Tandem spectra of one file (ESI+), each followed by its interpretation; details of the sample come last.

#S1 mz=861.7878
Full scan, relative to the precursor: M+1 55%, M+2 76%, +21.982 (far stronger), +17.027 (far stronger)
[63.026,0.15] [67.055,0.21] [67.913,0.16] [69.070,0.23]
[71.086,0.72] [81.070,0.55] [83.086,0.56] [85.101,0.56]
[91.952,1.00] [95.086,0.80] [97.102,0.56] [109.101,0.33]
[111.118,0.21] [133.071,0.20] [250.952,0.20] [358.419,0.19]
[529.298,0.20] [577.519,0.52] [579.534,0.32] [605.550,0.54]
Best ion formula, uncertain: C55H105O6+. Eluted at 1286 s. CE 27.5.
Peaks:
m/z 605.550 C39H73O4+
m/z 579.534 C37H71O4+
m/z 577.519 C37H69O4+
m/z 111.118 C8H15+
m/z 109.101 C8H13+
m/z 97.102 C7H13+
m/z 95.086 C7H11+
m/z 85.101 C6H13+
m/z 83.086 C6H11+
m/z 81.070 C6H9+
m/z 71.086 C5H11+
m/z 69.070 C5H9+
m/z 67.055 C5H7+

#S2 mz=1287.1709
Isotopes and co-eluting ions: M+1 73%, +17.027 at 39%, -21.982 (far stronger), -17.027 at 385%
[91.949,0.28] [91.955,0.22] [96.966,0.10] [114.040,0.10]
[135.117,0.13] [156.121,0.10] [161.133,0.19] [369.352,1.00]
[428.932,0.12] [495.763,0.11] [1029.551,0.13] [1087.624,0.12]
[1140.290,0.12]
Fragments with one fitting formula: 161.133 C12H17+, 135.117 C10H15+. Eluted at 1289 s. CE 27.5.

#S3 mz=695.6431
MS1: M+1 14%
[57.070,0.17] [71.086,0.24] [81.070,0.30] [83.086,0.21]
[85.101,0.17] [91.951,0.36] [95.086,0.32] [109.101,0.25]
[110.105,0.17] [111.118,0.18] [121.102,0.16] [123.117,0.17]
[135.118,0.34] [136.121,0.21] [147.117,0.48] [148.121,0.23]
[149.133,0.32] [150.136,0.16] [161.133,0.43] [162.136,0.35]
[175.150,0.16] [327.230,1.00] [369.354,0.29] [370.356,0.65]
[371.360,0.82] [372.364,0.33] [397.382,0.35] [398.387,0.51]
Best ion formula, uncertain: C46H83N2O2+. Another ion of the same compound would help confirm this. Eluted at 1302 s. CE 27.5.
Peaks:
m/z 369.354 C27H45+
m/z 327.230 C22H31O2+
m/z 175.150 C13H19+
m/z 161.133 C12H17+
m/z 149.133 C11H17+
m/z 147.117 C11H15+
m/z 135.118 C10H15+
m/z 123.117 C9H15+
m/z 121.102 C9H13+
m/z 111.118 C8H15+
m/z 109.101 C8H13+
m/z 95.086 C7H11+
m/z 85.101 C6H13+
m/z 83.086 C6H11+
m/z 81.070 C6H9+
m/z 71.086 C5H11+
m/z 57.070 C4H9+

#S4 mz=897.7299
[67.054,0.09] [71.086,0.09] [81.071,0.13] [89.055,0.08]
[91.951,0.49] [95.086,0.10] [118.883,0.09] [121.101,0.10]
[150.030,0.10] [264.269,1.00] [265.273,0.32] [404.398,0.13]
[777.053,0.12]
The ion is C55H102KO6+. Another ion of the same compound would help confirm this. Much of the strong signal is not assigned to this ion. Eluted at 1265 s. CE 27.5.

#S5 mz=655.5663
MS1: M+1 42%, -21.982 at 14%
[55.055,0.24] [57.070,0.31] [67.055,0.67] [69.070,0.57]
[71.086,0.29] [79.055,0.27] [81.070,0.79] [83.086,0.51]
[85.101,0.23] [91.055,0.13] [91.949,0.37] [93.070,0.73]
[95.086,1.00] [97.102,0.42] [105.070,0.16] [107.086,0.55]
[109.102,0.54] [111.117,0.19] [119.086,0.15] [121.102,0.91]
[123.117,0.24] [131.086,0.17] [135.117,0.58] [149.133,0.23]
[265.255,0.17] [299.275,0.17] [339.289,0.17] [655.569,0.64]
Formula candidates: C43H75O4+ 0.61. If right, neutral C43H74O4, [M+H]+. Assuming C43H75O4+: fragment formulas: 339.289 C21H39O3+, 299.275 C22H35+, 265.255 C18H33O+, 149.133 C11H17+, 135.117 C10H15+, 131.086 C10H11+, 123.117 C9H15+, 121.102 C9H13+, 119.086 C9H11+, 111.117 C8H15+, 109.102 C8H13+, 107.086 C8H11+, 105.070 C8H9+, 97.102 C7H13+, 95.086 C7H11+, 93.070 C7H9+, 91.055 C7H7+, 85.101 C6H13+, 83.086 C6H11+, 81.070 C6H9+, 79.055 C6H7+, 71.086 C5H11+, 69.070 C5H9+, 67.055 C5H7+, 57.070 C4H9+, 55.055 C4H7+. Eluted at 1274 s. CE 27.5.

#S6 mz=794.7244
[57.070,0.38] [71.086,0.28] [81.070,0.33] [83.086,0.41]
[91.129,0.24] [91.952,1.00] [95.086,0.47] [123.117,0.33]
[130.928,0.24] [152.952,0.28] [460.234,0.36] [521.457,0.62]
Best ion formula, uncertain: C49H96NO6+. Eluted at 1281 s. CE 27.5.
Peaks:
m/z 521.457 C33H61O4+
m/z 123.117 C9H15+
m/z 95.086 C7H11+
m/z 83.086 C6H11+
m/z 81.070 C6H9+
m/z 71.086 C5H11+
m/z 57.070 C4H9+

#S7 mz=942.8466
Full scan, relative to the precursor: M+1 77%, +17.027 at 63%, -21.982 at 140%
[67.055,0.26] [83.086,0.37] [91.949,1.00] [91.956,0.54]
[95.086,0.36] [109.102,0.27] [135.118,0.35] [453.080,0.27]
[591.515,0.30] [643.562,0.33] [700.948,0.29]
Best ion formula, uncertain: C60H112NO6+. Eluted at 1289 s. CE 27.5.

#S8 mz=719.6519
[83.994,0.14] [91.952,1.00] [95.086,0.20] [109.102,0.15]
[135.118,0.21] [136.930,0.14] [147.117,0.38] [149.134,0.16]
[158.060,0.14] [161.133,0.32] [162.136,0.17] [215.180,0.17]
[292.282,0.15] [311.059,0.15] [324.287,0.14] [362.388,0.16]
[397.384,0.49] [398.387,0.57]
Fragments with one fitting formula: 161.133 C12H17+, 149.134 C11H17+, 147.117 C11H15+, 135.118 C10H15+, 109.102 C8H13+, 95.086 C7H11+. Eluted at 1288 s. CE 27.5.

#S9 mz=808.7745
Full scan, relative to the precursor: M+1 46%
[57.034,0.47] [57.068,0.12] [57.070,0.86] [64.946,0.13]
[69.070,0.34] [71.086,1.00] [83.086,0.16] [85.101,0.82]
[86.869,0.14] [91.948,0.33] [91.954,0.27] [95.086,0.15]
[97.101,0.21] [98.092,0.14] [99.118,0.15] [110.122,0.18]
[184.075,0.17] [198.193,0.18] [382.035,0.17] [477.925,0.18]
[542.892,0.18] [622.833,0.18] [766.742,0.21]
Best ion formula, uncertain: C51H102NO5+. Eluted at 1285 s. CE 27.5.
Peaks:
m/z 99.118 C7H15+
m/z 97.101 C7H13+
m/z 95.086 C7H11+
m/z 85.101 C6H13+
m/z 83.086 C6H11+
m/z 71.086 C5H11+
m/z 69.070 C5H9+
m/z 57.070 C4H9+
m/z 57.034 C3H5O+

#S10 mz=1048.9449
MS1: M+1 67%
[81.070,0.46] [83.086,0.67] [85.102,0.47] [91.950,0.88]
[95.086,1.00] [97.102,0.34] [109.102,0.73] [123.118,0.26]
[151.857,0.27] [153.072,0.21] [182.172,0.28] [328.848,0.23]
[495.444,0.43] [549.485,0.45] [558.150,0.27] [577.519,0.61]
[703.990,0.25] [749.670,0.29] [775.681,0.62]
Fragments with one fitting formula: 123.118 C9H15+, 109.102 C8H13+, 97.102 C7H13+, 95.086 C7H11+, 85.102 C6H13+, 83.086 C6H11+, 81.070 C6H9+. Eluted at 1291 s. CE 27.5.

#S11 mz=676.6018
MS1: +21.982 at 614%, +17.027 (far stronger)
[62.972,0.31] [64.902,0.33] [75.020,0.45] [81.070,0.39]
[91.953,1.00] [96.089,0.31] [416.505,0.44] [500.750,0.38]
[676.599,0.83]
Reads as inorganic or metal-containing ion. Eluted at 1281 s. CE 27.5.

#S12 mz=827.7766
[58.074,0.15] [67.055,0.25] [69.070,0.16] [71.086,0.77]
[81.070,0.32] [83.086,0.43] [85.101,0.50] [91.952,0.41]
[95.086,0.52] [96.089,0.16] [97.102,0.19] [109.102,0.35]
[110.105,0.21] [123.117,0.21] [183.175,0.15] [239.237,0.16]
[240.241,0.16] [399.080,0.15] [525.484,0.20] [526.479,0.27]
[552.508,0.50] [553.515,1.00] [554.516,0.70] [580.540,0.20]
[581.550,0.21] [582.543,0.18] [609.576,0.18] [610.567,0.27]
Fragments with one fitting formula: 123.117 C9H15+, 109.102 C8H13+, 97.102 C7H13+, 95.086 C7H11+, 85.101 C6H13+, 83.086 C6H11+, 81.070 C6H9+, 71.086 C5H11+, 69.070 C5H9+, 67.055 C5H7+. Eluted at 1275 s. CE 27.5.

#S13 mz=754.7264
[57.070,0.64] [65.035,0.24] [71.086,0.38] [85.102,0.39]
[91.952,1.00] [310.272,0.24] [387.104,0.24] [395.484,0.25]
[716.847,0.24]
Best ion formula, uncertain: C47H96NO5+. Eluted at 1267 s. CE 27.5.

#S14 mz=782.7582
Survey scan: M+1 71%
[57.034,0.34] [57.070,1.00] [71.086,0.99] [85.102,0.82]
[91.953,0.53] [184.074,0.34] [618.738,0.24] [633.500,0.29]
Fragments with one fitting formula: 85.102 C6H13+, 71.086 C5H11+, 57.070 C4H9+, 57.034 C3H5O+. Eluted at 1288 s. CE 27.5.

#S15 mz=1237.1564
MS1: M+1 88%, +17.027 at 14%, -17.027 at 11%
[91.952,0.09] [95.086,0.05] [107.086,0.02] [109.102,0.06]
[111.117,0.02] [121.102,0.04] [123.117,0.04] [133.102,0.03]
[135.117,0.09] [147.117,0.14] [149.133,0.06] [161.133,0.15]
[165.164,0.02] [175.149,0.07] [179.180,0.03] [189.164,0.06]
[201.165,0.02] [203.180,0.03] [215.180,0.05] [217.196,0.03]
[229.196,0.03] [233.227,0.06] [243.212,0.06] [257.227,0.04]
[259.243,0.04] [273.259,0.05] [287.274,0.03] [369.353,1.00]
Fragments with one fitting formula: 161.133 C12H17+, 149.133 C11H17+, 147.117 C11H15+, 135.117 C10H15+, 109.102 C8H13+. Eluted at 1299 s. CE 27.5.

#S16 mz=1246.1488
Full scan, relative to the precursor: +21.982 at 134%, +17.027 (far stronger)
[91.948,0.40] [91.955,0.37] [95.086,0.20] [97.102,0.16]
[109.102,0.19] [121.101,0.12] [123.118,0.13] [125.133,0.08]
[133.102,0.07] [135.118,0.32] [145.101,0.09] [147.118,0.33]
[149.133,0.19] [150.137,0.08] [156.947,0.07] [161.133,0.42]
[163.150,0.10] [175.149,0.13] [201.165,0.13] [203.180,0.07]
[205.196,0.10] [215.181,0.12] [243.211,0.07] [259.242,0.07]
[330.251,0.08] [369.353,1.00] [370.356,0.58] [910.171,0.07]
Likely the lipid CE 16:1 (C43H74O2, [2M+H]+). Another ion of the same compound would help confirm this. Eluted at 1297 s. CE 27.5.
Peaks:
m/z 369.353 C27H45+
m/z 259.242 C19H31+
m/z 243.211 C18H27+
m/z 215.181 C16H23+
m/z 205.196 C15H25+
m/z 203.180 C15H23+
m/z 201.165 C15H21+
m/z 175.149 C13H19+
m/z 163.150 C12H19+
m/z 161.133 C12H17+
m/z 149.133 C11H17+
m/z 147.118 C11H15+
m/z 145.101 C11H13+
m/z 135.118 C10H15+
m/z 133.102 C10H13+
m/z 125.133 C9H17+
m/z 123.118 C9H15+
m/z 121.101 C9H13+
m/z 109.102 C8H13+
m/z 97.102 C7H13+
m/z 95.086 C7H11+

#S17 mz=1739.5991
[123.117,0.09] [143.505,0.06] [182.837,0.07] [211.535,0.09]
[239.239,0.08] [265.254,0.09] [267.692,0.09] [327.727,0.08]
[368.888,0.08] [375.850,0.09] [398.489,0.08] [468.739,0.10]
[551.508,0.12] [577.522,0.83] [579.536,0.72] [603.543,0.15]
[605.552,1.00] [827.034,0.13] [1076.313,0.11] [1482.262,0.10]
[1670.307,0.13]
The ion is C110H212NO12+. Another ion of the same compound would help confirm this. Much of the strong signal is not assigned to this ion. Eluted at 1285 s. CE 27.5.

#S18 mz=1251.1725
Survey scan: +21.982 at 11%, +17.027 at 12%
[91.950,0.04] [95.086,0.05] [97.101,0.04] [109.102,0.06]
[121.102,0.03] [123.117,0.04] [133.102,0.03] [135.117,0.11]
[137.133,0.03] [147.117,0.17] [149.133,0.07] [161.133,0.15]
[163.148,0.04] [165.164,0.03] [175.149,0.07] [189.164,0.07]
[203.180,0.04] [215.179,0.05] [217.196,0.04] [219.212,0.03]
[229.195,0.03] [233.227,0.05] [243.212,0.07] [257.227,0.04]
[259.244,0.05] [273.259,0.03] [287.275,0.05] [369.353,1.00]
Fragments with one fitting formula: 161.133 C12H17+, 149.133 C11H17+, 147.117 C11H15+, 135.117 C10H15+, 109.102 C8H13+, 95.086 C7H11+. Eluted at 1302 s. CE 27.5.

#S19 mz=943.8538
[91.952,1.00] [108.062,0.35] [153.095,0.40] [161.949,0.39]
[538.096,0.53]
Best ion formula, uncertain: C60H112NO6+. What was isolated is the M+1 isotope of that ion. Eluted at 1289 s. CE 27.5.

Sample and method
Organism: Mus musculus
Mass spectrometer: Thermo Q Exactive Orbitrap
Study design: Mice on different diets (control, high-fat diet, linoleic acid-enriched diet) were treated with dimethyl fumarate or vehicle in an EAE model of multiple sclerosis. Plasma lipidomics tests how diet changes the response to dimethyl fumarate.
Treatment: vehicle
Material: blood plasma
Medium: linoleic acid-enriched diet
Run details: diet: LA; sample source: Plasma
Project: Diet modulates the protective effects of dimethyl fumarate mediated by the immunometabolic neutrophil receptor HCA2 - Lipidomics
